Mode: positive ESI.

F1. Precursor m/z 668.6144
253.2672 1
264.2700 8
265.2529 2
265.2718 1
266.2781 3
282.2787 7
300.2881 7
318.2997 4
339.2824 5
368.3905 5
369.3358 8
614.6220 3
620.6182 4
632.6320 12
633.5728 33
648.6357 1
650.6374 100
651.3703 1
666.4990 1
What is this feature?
The ion is C41H82NO5+. Observed at 8.7 min.

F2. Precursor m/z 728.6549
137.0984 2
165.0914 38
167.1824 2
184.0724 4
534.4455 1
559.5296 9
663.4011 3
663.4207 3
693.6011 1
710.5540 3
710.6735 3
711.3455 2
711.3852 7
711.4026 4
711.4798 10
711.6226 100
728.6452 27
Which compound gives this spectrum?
Tentative formulas, best first: C47H86NO4+ (53% of fragment height). Observed at 9.1 min.

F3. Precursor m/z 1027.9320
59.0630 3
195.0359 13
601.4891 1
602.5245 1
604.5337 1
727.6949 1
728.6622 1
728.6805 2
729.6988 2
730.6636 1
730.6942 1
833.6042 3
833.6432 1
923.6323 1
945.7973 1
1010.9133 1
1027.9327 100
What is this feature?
Tentative composition C65H123N2O6+. Another ion of the same compound would help confirm this. Observed at 11.5 min.

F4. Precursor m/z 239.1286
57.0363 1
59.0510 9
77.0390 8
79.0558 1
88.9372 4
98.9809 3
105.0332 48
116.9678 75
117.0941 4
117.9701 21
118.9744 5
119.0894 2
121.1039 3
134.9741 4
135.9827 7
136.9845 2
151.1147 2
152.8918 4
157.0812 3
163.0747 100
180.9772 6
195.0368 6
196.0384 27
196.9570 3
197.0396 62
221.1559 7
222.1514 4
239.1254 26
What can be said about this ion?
C13H19O4+; most likely C13H18O4 as [M+H]+. No structure assigned. Observed at 14.0 min.

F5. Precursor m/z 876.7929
265.2500 1
575.5007 3 C37H67O4+
576.5038 3 C36H66NO4+
577.5173 51 C37H69O4+
578.5214 2
579.5359 4 C37H71O4+
601.4982 1
602.5172 1
603.5322 33 C39H71O4+
605.5430 2
859.7747 2
876.7991 100 C55H106NO6+ precursor
Identity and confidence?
Tentative composition C55H106NO6+. A better scan would help confirm this. Estimated probability 0.58. Observed at 14.8 min.

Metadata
Source: Homo sapiens
Time: baseline
Treatment: before aromatase inhibitor therapy
Clinical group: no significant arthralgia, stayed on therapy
Method: positive mode
Material: serum
Dataset: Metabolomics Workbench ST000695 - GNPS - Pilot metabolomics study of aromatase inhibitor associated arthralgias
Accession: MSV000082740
